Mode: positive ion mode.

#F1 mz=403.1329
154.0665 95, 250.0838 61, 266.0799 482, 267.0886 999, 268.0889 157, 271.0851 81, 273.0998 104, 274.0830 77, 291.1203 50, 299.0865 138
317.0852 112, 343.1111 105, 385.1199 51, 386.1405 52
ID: Neutral losses: C2H4O2 to 343.1111. Formula candidates: C20H23N2O5S+ (score 0.66, explains 90%). If right, neutral C20H22N2O5S, [M+H]+. Under C20H23N2O5S+: peaks explained: 385.1199 C20H21N2O4S+, 343.1111 C18H19N2O3S+, 317.0852 C17H17O4S+, 299.0865 C16H15N2O2S+, 291.1203 C16H19O5+, 271.0851 C18H11N2O+, 266.0799 C16H12NO3+, 154.0665 C11H8N+. Eluted at 12.0 min.

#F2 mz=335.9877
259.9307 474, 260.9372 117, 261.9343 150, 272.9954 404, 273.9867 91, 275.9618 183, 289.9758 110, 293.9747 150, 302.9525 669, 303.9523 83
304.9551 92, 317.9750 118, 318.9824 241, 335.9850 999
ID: Likely inorganic or metal-containing ion. Eluted at 12.8 min.

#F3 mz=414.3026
105.0669 53, 107.0841 94 [C8H11+], 109.0932 57, 119.0798 57, 278.1641 40, 292.1874 55, 304.1931 36 [C18H26NO3+], 306.2000 47, 321.2572 220 [C24H33+], 332.2248 44 [C20H30NO3+]
339.2680 415 [C24H35O+], 340.2703 87, 398.2208 39, 414.2995 999 [C26H40NO3+ (precursor)]
ID: Best ion formula, uncertain: C26H40NO3+. Possibly formed in the source. Eluted at 17.3 min.

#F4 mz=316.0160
240.9744 20, 255.9917 999 [C10H10NOS3+], 256.9916 146, 257.9876 153, 283.9861 99 [C11H10NO2S3+], 316.0119 51 [C12H14NO3S3+ (precursor)]
ID: Best ion formula, uncertain: C12H14NO3S3+. Eluted at 16.9 min.

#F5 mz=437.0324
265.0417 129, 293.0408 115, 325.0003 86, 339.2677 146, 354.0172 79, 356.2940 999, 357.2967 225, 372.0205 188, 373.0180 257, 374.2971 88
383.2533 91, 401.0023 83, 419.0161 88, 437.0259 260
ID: Neutral losses: CH2O2 + H2O to 373.0180. Eluted at 17.7 min.

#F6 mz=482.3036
98.0909 50, 126.0887 16, 162.1283 16 [C11H16N+], 345.1604 15, 361.1914 50, 375.2063 36, 376.2072 15, 379.2030 37 [C23H27N2O3+], 393.2126 24, 433.2483 211 [C27H33N2O3+]
434.2522 62, 451.2585 279 [C27H35N2O4+], 452.2598 79, 482.3018 999 [C28H40N3O4+ (precursor)]
ID: Best ion formula, uncertain: C28H40N3O4+. Eluted at 11.3 min.
Chance of each structure for C28H39N3O4 [M+H]+: Citrinadin B, CNC12CN3C(C)CCCC3CC1(O)C(C)(C)C1(C2)C(=O)Nc2c(C(=O)C3OC3(C)C)cccc21, p=0.34 | none of these, p=0.66

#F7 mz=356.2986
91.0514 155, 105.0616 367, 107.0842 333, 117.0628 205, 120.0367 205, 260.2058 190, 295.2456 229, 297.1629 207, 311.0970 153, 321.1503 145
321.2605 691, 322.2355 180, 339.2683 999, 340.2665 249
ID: Best ion formula, uncertain: C24H38NO+. This scan alone may not settle the call. Eluted at 17.6 min.

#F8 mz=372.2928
105.0704 79 [C8H9+], 107.0812 75, 313.2234 30, 319.2423 46 [C24H31+], 321.2567 36, 337.2574 113, 338.2424 54, 339.2778 102, 353.2398 77, 354.2658 58
354.3668 36, 355.2618 999 [C24H35O2+], 356.2815 218, 370.1843 33
ID: Best ion formula, uncertain: C24H38NO2+. Eluted at 17.6 min.

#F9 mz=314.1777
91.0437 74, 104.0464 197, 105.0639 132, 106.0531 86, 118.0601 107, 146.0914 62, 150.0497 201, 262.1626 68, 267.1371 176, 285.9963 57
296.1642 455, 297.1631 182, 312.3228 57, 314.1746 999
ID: Best ion formula, uncertain: C19H24NO3+. This scan alone may not settle the call. Eluted at 15.8 min.

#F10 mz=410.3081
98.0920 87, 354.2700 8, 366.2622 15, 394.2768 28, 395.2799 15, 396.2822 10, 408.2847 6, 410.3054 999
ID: Ion C27H40NO2+, likely [M+H]+ of C27H39NO2; structure open. Eluted at 11.9 min.

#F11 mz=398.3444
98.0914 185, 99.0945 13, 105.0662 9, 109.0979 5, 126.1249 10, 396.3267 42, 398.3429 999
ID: The ion is C27H44NO+. Eluted at 14.1 min.

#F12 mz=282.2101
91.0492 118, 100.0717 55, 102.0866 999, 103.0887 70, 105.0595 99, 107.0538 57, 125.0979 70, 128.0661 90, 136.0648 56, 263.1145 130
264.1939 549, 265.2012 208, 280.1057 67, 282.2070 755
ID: Best ion formula, uncertain: C16H28NO3+. Eluted at 16.1 min.

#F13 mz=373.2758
91.0498 57, 95.0778 40, 105.0667 170, 107.0819 116, 117.0668 31, 119.0822 116, 121.0971 32, 133.1014 48 [C10H13+], 261.1819 74, 319.2394 46 [C24H31+]
337.2488 65, 355.2614 999 [C24H35O2+], 356.2654 276, 373.2738 659 [C24H37O3+ (precursor)]
ID: Ion C24H37O3+, likely [M+H]+ of C24H36O3; structure open. Eluted at 16.4 min.

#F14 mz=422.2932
105.0653 80, 107.0808 60, 119.0827 73, 299.1985 49, 332.2342 84, 350.2454 269, 351.2360 116, 353.2473 67, 368.2577 778 [C24H34NO2+], 369.2613 208
386.2696 999 [C24H36NO3+], 387.2715 230, 404.2815 80 [C24H38NO4+], 422.2909 448 [C24H40NO5+ (precursor)]
ID: Ion C24H40NO5+, likely [M+H]+ of C24H39NO5; structure open. Eluted at 15.5 min.
Chance of each structure for C24H39NO5 [M+H]+: CC(CCC(=O)O)C1CCC2C3C(O)CC4CC(O)CCC4(C)C3CC(=O)NC12C, p=0.06 | CC(CCC(=O)O)C1CCC2C3C(=NO)CC4CC(O)CCC4(C)C3CC(O)C12C (in silico), p=0.06 | CC(CCC(=O)O)C1CCC2C3C(O)CC4CC(=NO)CCC4(C)C3CC(O)C12C (in silico), p=0.04 | none of these, p=0.84

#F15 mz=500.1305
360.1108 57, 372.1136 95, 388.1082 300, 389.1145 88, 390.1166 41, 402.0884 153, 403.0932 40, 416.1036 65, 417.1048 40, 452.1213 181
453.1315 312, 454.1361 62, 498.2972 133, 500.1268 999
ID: Formula candidates: C27H22N3O5S+ (score 0.10, explains 93%). Eluted at 11.4 min.

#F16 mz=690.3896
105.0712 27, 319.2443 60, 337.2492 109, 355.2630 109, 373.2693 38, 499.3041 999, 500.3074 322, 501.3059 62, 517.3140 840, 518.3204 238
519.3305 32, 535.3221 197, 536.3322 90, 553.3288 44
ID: Formula candidates: C37H56NO11+ (score 0.13, explains 92%). Eluted at 17.1 min.

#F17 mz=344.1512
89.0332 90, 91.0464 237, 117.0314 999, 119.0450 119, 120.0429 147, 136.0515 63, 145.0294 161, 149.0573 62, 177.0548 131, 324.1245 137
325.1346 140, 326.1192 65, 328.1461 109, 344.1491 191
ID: The ion is C19H22NO5+. Some main peaks are unassigned, so the spectrum may be mixed. Eluted at 11.5 min.

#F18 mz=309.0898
120.0410 84, 263.0811 881 [C16H11N2O2+], 264.0840 185, 265.0850 20, 281.0923 541 [C16H13N2O3+], 282.0948 107, 283.1005 41, 291.0760 257 [C17H11N2O3+], 292.0808 48, 304.1096 19
309.0872 999 [C17H13N2O4+ (precursor)]
ID: [M+H]+ of C17H12N2O4, probably Flazin, O=C(O)c1cc2c([nH]c3ccccc32)c(-c2ccc(CO)o2)n1. Eluted at 12.0 min.
Chance of each structure for C17H12N2O4 [M+H]+: Flazin, O=C(O)c1cc2c([nH]c3ccccc32)c(-c2ccc(CO)o2)n1, p=0.73 | none of these, p=0.27

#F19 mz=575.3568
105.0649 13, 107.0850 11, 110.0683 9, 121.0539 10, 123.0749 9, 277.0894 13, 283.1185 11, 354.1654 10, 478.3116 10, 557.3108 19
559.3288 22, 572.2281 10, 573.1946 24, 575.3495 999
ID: Fragments with one fitting formula: 105.0649 C3H9N2O2+. Eluted at 13.3 min.

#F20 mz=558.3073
107.0812 11, 262.0645 7, 264.0815 11, 276.0835 55, 277.0874 9, 278.0987 33, 290.1021 16, 292.1155 8, 346.1569 8, 442.2203 14 [C23H33NNaO6+]
522.2753 9, 540.2958 54 [C29H43NNaO7+], 541.3005 23, 558.3024 999 [C29H45NNaO8+ (precursor)]
ID: Ion C29H45NNaO8+, likely [M+Na]+ of C29H45NO8; structure open. Eluted at 17.2 min.

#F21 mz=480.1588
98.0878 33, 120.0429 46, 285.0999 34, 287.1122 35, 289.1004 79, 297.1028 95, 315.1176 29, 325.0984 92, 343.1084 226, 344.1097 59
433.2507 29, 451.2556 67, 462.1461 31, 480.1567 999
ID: Neutral losses: H2O to 462.1461. Eluted at 11.6 min.

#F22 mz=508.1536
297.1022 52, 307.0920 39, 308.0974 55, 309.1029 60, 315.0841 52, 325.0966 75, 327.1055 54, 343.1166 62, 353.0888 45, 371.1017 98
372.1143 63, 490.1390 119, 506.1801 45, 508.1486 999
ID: Neutral losses: H2O to 490.1390. Formula candidates: C29H22N3O6+ (score 0.18, explains 87%). Eluted at 14.7 min.

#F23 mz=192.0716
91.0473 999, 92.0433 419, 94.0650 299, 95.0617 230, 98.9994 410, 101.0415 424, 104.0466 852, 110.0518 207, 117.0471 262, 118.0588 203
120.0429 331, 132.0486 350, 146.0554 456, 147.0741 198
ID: Neutral losses: C2H4O2 to 132.0486. Eluted at 13.2 min.

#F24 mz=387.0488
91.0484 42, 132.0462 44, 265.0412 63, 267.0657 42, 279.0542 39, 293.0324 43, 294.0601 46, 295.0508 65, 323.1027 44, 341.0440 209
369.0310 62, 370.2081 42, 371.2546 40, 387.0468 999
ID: Neutral losses: CH2O2 to 341.0440. Formula candidates: C18H15N2O4S2+ (score 0.27, explains 68%). Eluted at 14.9 min.

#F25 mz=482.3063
98.0910 107, 126.0883 40, 162.1278 68 [C11H16N+], 188.1479 41, 190.1638 27, 361.1930 77, 375.2073 52, 379.2017 55 [C23H27N2O3+], 393.2159 34 [C24H29N2O3+], 433.2491 304 [C27H33N2O3+]
434.2496 91, 451.2592 402 [C27H35N2O4+], 452.2621 122, 482.3035 999 [C28H40N3O4+ (precursor)]
ID: Best ion formula, uncertain: C28H40N3O4+. Eluted at 11.4 min.
Chance of each structure for C28H39N3O4 [M+H]+: Citrinadin B, CNC12CN3C(C)CCCC3CC1(O)C(C)(C)C1(C2)C(=O)Nc2c(C(=O)C3OC3(C)C)cccc21, p=0.34 | none of these, p=0.66

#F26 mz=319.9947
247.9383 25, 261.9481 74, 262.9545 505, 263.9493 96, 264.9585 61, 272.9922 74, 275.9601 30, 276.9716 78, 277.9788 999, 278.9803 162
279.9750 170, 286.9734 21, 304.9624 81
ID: Likely inorganic or metal-containing ion. Eluted at 16.7 min.

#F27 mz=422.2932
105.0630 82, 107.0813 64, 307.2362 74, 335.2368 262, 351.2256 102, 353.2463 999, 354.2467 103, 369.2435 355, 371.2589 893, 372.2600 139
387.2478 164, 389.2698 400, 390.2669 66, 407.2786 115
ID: Ion C24H40NO5+, likely [M+NH4]+ of C24H36O5; structure open. Eluted at 15.2 min.

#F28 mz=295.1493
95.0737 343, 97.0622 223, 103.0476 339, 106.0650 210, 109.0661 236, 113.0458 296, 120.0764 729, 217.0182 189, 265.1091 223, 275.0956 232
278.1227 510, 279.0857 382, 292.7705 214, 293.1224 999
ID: Neutral losses: NH3 to 278.1227. Fragments with one fitting formula: 109.0661 C7H9O+. Eluted at 11.7 min.

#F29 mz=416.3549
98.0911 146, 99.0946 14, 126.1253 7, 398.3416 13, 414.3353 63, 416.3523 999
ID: The ion is C27H46NO2+. This scan alone may not settle the call. Eluted at 11.1 min.

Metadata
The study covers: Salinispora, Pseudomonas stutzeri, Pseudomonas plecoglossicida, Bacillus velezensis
MS platform: micrOTOF-Q II
Preparation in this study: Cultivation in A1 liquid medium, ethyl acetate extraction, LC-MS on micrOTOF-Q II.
Sample metadata: medium: A1 liquid medium; extract: ethyl acetate; material: culture extract
Dataset: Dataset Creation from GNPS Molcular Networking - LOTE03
